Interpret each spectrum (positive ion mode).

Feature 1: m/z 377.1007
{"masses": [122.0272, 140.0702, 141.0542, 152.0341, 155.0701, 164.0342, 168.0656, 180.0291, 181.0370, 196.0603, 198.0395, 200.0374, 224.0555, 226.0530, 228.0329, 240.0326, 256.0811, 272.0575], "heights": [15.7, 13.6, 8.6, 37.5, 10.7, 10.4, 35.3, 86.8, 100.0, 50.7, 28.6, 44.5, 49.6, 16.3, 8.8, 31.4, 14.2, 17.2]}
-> Formula candidates: C14H21N2O8S+, score 0.19. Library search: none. RT 56 s.

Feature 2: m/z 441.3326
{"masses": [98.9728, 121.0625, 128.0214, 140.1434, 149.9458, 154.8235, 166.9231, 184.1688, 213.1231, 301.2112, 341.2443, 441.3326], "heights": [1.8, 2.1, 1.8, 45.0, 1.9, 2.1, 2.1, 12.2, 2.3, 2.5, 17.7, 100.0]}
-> Best ion formula, uncertain: C24H45N2O5+. A better scan would help confirm this. (p = 0.59). RT 87 s.
Peaks:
- m/z 140.1434 C9H18N+
- m/z 184.1688 C11H22NO+
- m/z 213.1231 C10H17N2O3+
- m/z 301.2112 C15H29N2O4+
- m/z 341.2443 C18H33N2O4+
- m/z 441.3326 C24H45N2O5+ precursor

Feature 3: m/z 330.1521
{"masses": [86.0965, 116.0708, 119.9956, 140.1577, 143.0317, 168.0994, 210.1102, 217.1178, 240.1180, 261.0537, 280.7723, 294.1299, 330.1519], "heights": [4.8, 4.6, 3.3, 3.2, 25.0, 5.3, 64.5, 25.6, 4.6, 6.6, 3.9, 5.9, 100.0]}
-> Best ion formula, uncertain: C13H25NNaO7+. (p = 0.88). RT 67 s.
Peaks:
- m/z 86.0965 C5H12N+
- m/z 116.0708 C5H10NO2+
- m/z 143.0317 C4H8NaO4+
- m/z 168.0994 C7H15NNaO2+
- m/z 210.1102 C9H17NNaO3+
- m/z 330.1519 C13H25NNaO7+ precursor

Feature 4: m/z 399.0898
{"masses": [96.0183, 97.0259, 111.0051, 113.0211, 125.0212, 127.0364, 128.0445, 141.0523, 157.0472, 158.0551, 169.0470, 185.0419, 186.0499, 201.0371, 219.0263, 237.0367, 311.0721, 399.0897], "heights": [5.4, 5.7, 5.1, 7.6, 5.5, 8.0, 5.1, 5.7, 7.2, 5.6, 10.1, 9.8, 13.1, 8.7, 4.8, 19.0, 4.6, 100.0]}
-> Likely formula C15H20O11 ([M+Na]+, ion C15H20NaO11+). (p = 0.85). RT 60 s.
Peaks:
- m/z 97.0259 C3H6NaO2+
- m/z 111.0051 C3H4NaO3+
- m/z 113.0211 C3H6NaO3+
- m/z 125.0212 C4H6NaO3+
- m/z 127.0364 C4H8NaO3+
- m/z 141.0523 C5H10NaO3+
- m/z 157.0472 C5H10NaO4+
- m/z 169.0470 C6H10NaO4+
- m/z 185.0419 C6H10NaO5+
- m/z 201.0371 C6H10NaO6+
- m/z 219.0263 C9H8NaO5+
- m/z 237.0367 C9H10NaO6+
- m/z 311.0721 C12H16NaO8+ (loss of C3H4O3)
- m/z 399.0897 C15H20NaO11+ precursor

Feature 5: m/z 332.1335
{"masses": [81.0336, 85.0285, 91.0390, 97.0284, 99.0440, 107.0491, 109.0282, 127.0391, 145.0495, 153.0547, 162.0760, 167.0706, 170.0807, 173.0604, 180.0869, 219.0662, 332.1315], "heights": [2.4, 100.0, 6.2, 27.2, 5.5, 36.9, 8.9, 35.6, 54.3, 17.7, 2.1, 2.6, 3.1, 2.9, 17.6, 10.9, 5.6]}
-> [M+NH4]+ of C14H18O8; a weak lead is O=C(O)Cc1ccc(OC2OC(CO)C(O)C(O)C2O)cc1 or something close to it. (p = 0.51). RT 50 s.
Peaks:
- m/z 85.0285 C4H5O2+
- m/z 91.0390 C3H7O3+
- m/z 97.0284 C5H5O2+
- m/z 99.0440 C5H7O2+
- m/z 107.0491 C7H7O+
- m/z 109.0282 C6H5O2+
- m/z 127.0391 C6H7O3+
- m/z 145.0495 C6H9O4+
- m/z 153.0547 C8H9O3+
- m/z 180.0869 C6H14NO5+
- m/z 219.0662 C12H11O4+
- m/z 332.1315 C14H22NO8+ precursor
Structure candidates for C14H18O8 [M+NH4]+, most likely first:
- O=C(O)Cc1ccc(OC2OC(CO)C(O)C(O)C2O)cc1 (25%)
- O=C(Cc1ccc(O)cc1)OC1OC(CO)C(O)C(O)C1O (in silico) (5%)
- 2-Hydroxyphenylacetic acid O-b-glucoside, O=C(O)Cc1ccccc1OC1OC(CO)C(O)C(O)C1O (4%)
- Mandelic acid O-Glucopyranoside, O=C(O)C(OC1OC(CO)C(O)C(O)C1O)c1ccccc1 (4%)
- other (62%)

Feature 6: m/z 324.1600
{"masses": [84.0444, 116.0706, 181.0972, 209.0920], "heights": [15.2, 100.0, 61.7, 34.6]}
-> Low-mass fragments fit 116.0706 C5H10NO2+, 84.0444 C4H6NO+. Formula candidates: C12H26N3O5S+, score 0.31. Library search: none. RT 53 s.

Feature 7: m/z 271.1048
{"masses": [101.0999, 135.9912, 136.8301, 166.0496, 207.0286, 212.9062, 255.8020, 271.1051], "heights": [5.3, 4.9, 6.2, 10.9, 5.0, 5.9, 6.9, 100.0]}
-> Composition C13H16N2NaO3+; not identified further. Another ion of the same compound would help confirm this. RT 81 s.

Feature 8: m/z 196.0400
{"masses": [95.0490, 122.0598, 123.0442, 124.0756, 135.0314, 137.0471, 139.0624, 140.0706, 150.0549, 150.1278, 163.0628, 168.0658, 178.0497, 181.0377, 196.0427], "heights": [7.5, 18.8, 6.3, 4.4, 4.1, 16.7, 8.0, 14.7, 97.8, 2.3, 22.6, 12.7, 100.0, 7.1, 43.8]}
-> No formula scored well. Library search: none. RT 65 s.

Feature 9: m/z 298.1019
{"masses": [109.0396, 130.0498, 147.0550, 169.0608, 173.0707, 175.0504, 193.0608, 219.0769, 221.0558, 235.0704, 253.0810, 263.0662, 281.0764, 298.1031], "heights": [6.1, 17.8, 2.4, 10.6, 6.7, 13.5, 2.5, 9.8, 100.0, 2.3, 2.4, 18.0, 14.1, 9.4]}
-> Precursor loses NH3 to 281.0764. Formula candidates: C12H16N3O6+, score 0.75. Under C12H16N3O6+: fragment formulas: 281.0764 C12H13N2O6+, 263.0662 C12H11N2O5+, 221.0558 C10H9N2O4+, 219.0769 C11H11N2O3+, 175.0504 C9H7N2O2+, 173.0707 C10H9N2O+, 169.0608 C7H9N2O3+, 130.0498 C5H8NO3+, 109.0396 C5H5N2O+. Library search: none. RT 52 s.

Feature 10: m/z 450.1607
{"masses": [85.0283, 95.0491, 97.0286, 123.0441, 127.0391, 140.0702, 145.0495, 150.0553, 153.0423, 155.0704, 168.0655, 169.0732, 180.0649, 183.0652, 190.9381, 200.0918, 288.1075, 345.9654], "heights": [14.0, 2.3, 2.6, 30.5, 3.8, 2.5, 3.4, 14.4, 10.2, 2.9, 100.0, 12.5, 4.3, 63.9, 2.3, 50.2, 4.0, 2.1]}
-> Best ion formula, uncertain: C18H28NO12+. (p = 0.51). RT 89 s.
Peaks:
- m/z 85.0283 C4H5O2+
- m/z 123.0441 C7H7O2+
- m/z 150.0553 C8H8NO2+
- m/z 153.0423 C7H7NO3+•
- m/z 168.0655 C8H10NO3+
- m/z 169.0732 C8H11NO3+•
- m/z 180.0649 C9H10NO3+
- m/z 183.0652 C9H11O4+
- m/z 200.0918 C9H14NO4+

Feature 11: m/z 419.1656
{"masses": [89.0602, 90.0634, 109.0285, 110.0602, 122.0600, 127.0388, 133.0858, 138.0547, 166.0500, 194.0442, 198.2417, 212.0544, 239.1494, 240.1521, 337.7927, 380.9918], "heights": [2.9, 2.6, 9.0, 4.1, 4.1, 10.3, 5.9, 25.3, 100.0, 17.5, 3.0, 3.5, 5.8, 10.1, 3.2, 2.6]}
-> Formula candidates: C17H27N2O10+, score 0.63. Under C17H27N2O10+: peaks explained: 239.1494 C10H23O6+, 194.0442 C9H8NO4+, 166.0500 C8H8NO3+, 138.0547 C7H8NO2+, 133.0858 C6H13O3+, 127.0388 C6H7O3+, 122.0600 C7H8NO+, 110.0602 C6H8NO+, 109.0285 C6H5O2+. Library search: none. RT 61 s.

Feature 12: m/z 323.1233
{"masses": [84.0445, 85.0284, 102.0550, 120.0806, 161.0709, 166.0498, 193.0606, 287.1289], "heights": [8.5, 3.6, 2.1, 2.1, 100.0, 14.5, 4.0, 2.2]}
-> Best ion formula, uncertain: C15H19N2O6+. (p = 0.79). RT 42 s.
Peaks:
- m/z 84.0445 C4H6NO+
- m/z 161.0709 C9H9N2O+
- m/z 166.0498 C8H8NO3+

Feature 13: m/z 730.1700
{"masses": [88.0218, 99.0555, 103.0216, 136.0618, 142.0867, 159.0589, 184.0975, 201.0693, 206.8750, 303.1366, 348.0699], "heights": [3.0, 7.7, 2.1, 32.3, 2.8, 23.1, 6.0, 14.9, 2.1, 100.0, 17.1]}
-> Likely 3'-dephospho-acetyl-coenzyme A, CC(=O)SCCNC(=O)CCNC(=O)C(O)C(C)(C)COP(=O)(O)OP(=O)(O)OCC1OC(n2cnc3c(N)ncnc32)C(O)C1O (C23H37N7O14P2S, [M+H]+). Likely class: Fatty Acyls. (p = 0.71). RT 88 s.
Peaks:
- m/z 99.0555 C4H7N2O+
- m/z 136.0618 C5H6N5+ protonated adenine
- m/z 159.0589 C6H11N2OS+
Structure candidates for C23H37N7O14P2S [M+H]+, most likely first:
- 3'-dephospho-acetyl-coenzyme A, CC(=O)SCCNC(=O)CCNC(=O)C(O)C(C)(C)COP(=O)(O)OP(=O)(O)OCC1OC(n2cnc3c(N)ncnc32)C(O)C1O (71%)
- other (29%)

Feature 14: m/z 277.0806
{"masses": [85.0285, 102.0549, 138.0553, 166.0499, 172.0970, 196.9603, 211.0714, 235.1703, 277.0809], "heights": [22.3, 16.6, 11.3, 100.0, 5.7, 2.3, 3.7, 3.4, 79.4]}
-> Best ion formula, uncertain: C13H13N2O5+. Another ion of the same compound would help confirm this. (p = 0.57). RT 63 s.
Peaks:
- m/z 85.0285 C4H5O2+
- m/z 102.0549 C4H8NO2+
- m/z 138.0553 C7H8NO2+
- m/z 166.0499 C8H8NO3+
- m/z 277.0809 C13H13N2O5+ precursor

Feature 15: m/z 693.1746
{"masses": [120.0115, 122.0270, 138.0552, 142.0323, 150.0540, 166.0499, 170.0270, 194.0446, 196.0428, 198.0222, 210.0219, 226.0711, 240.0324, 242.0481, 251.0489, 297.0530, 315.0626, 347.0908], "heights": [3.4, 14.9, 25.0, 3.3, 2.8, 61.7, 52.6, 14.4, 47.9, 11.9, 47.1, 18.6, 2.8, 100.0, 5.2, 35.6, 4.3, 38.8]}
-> Formula candidates: C22H37N4O19S+, score 0.96. The first would be C22H36N4O19S as [M+H]+. Under C22H37N4O19S+: fragments: 315.0626 C15H11N2O6+, 242.0481 C10H12NO4S+, 226.0711 C10H12NO5+, 210.0219 C9H8NO3S+, 198.0222 C8H8NO3S+, 196.0428 C9H10NO2S+, 194.0446 C9H8NO4+, 170.0270 C7H8NO2S+, 166.0499 C8H8NO3+, 138.0552 C7H8NO2+, 122.0270 C3H8NO2S+. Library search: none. RT 66 s.

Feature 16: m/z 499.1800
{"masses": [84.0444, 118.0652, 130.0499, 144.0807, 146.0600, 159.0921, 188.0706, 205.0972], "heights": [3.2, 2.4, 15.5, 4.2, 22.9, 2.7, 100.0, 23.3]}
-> Best ion formula, uncertain: C24H27N4O8+. (p = 0.72). RT 70 s.
Peaks:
- m/z 130.0499 C5H8NO3+
- m/z 144.0807 C10H10N+
- m/z 146.0600 C9H8NO+
- m/z 188.0706 C11H10NO2+
- m/z 205.0972 C11H13N2O2+

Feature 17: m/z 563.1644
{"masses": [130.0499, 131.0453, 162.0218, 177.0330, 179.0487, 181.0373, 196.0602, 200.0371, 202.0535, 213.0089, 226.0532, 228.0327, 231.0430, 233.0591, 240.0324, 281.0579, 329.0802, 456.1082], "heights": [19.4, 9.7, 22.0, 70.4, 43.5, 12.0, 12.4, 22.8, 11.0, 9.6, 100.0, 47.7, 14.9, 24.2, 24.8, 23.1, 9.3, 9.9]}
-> Low-mass fragments fit 130.0499 C5H8NO3+. No formula scored well. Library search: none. RT 52 s.

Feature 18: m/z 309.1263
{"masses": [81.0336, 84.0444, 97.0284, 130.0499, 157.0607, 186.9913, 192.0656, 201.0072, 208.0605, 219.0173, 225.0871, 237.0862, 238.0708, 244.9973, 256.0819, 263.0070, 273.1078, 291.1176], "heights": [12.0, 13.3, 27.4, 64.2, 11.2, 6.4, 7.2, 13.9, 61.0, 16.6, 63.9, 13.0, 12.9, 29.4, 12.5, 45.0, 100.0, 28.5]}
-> Best ion formula, uncertain: C11H21N2O8+. (p = 0.79). RT 43 s.
Peaks:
- m/z 81.0336 C5H5O+
- m/z 84.0444 C4H6NO+
- m/z 97.0284 C5H5O2+
- m/z 130.0499 C5H8NO3+
- m/z 157.0607 C6H9N2O3+
- m/z 192.0656 C10H10NO3+
- m/z 208.0605 C10H10NO4+
- m/z 225.0871 C10H13N2O4+ (loss of CH8O4)
- m/z 237.0862 C11H13N2O4+ (loss of H8O4)
- m/z 238.0708 C11H12NO5+ (loss of H9NO3)
- m/z 256.0819 C11H14NO6+ (loss of 2 H2O + NH3)
- m/z 273.1078 C11H17N2O6+ (loss of 2 H2O)
- m/z 291.1176 C11H19N2O7+ (loss of H2O)

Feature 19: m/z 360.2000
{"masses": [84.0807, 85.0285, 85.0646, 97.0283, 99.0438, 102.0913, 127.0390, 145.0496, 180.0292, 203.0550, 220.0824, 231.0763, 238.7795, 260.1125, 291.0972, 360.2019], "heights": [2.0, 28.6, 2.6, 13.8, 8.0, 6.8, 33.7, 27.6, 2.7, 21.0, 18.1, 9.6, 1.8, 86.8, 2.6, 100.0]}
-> Best ion formula, uncertain: C17H30NO7+. (p = 0.77). RT 61 s.
Peaks:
- m/z 85.0285 C4H5O2+
- m/z 97.0283 C5H5O2+
- m/z 99.0438 C5H7O2+
- m/z 102.0913 C5H12NO+
- m/z 127.0390 C6H7O3+
- m/z 145.0496 C6H9O4+
- m/z 203.0550 C8H11O6+
- m/z 220.0824 C8H14NO6+
- m/z 260.1125 C11H18NO6+
- m/z 360.2019 C17H30NO7+ precursor

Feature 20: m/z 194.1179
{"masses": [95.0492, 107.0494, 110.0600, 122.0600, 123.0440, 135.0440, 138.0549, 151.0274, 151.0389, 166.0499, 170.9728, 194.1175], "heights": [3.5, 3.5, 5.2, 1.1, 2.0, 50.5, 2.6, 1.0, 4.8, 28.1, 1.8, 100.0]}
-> Likely 2-phenyl-2-(propylamino)acetic acid, CCCNC(C(=O)O)c1ccccc1 (C11H15NO2, [M+H]+). (p = 0.72). RT 47 s.
Peaks:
- m/z 95.0492 C6H7O+ (loss of C5H9NO)
- m/z 107.0494 C7H7O+ (loss of C4H9NO)
- m/z 110.0600 C6H8NO+ (loss of C5H8O)
- m/z 135.0440 C8H7O2+ (loss of C3H9N)
- m/z 138.0549 C7H8NO2+ (loss of C4H8)
- m/z 194.1175 C11H16NO2+ precursor
Structure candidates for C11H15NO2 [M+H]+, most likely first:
- 2-phenyl-2-(propylamino)acetic acid, CCCNC(C(=O)O)c1ccccc1 (72%)
- other (28%)

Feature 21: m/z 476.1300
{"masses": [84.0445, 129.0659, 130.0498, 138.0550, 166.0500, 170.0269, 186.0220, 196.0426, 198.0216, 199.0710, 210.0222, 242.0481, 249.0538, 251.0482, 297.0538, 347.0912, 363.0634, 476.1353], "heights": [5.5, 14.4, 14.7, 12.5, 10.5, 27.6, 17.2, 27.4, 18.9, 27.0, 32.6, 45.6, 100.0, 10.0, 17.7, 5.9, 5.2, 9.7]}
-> Low-mass fragments fit 130.0498 C5H8NO3+, 129.0659 C5H9N2O2+, 84.0445 C4H6NO+. No formula scored well. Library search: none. RT 72 s.

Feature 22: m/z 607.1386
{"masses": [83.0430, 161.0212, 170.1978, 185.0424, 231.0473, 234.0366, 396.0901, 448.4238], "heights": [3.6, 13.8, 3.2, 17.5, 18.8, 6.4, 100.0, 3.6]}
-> Formula candidates: C29H28NaO13+, score 0.20. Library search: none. RT 61 s.

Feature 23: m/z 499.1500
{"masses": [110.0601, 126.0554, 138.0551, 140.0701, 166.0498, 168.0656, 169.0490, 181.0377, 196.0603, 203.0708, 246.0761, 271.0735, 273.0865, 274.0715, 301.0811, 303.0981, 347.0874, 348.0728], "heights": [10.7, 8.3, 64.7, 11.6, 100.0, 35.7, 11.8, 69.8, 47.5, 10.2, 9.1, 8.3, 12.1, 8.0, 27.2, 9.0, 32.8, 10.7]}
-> Low-mass fragments fit 138.0551 C7H8NO2+, 126.0554 C6H8NO2+. Formula candidates: C28H23N2O7+, score 0.09. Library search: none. RT 54 s.

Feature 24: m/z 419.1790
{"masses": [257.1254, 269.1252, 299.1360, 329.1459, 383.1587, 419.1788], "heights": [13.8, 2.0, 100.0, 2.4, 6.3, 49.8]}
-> Likely formula C19H28N2O7 ([M+Na]+, ion C19H28N2NaO7+). Another ion of the same compound would help confirm this. (p = 0.90). RT 87 s.
Peaks:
- m/z 257.1254 C13H18N2NaO2+
- m/z 299.1360 C15H20N2NaO3+
- m/z 419.1788 C19H28N2NaO7+ precursor

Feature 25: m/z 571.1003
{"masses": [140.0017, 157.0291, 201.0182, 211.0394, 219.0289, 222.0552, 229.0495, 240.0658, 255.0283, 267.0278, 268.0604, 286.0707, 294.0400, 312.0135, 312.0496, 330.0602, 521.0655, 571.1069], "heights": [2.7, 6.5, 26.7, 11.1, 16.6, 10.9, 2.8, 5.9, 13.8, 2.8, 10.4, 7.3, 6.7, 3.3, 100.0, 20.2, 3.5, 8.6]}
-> Formula candidates: C17H23N4O18+, score 0.11. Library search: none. RT 81 s.

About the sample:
Species: Zea mays
MS platform: Q-Exactive
Preparation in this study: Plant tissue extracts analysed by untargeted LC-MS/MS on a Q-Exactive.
Material: root
Treatment: uninoculated control
Time: time point T4
Title: Corn Time Laps II
